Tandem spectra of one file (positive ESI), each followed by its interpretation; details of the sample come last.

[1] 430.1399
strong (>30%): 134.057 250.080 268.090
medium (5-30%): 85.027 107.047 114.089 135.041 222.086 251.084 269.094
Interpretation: Unknown. Eluted at 2.9 min.

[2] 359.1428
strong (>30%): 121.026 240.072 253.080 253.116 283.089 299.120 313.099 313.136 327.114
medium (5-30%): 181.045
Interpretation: Unknown. Eluted at 2.9 min.

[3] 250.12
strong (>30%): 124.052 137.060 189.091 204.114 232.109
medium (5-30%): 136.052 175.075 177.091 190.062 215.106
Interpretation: No confident match or formula. Eluted at 3.0 min.

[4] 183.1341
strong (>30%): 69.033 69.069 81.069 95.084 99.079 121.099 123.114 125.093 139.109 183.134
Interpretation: Unknown. Eluted at 2.9 min.

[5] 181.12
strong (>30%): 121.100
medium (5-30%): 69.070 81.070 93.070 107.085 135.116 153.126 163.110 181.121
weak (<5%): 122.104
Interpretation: By mass alone: 69.070 C5H9+. Eluted at 2.9 min.

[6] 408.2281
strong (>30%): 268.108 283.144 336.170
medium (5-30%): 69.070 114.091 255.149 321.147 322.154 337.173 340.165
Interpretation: By mass alone: 69.070 C5H9+. Eluted at 3.0 min.

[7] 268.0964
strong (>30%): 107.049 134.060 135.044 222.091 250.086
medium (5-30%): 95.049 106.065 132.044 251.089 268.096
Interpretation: No annotation. Eluted at 3.0 min.

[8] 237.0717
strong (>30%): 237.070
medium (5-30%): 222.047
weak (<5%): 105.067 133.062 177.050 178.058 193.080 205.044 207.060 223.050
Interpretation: No confident match or formula. Eluted at 2.9 min.

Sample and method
Organism or sample type: Euphorbiaceae
MS platform: Q-Exactive Plus
Preparation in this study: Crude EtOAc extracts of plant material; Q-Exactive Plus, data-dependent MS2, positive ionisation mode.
Setting: New Caledonia
Material: plant crude extract
Extract: ethyl acetate
Method: Q-Exactive Plus, ddMS2, positive mode
Title: New Caledonian Euphorbiaceae part1
Keywords: euphorbiaceae, new-caledonia
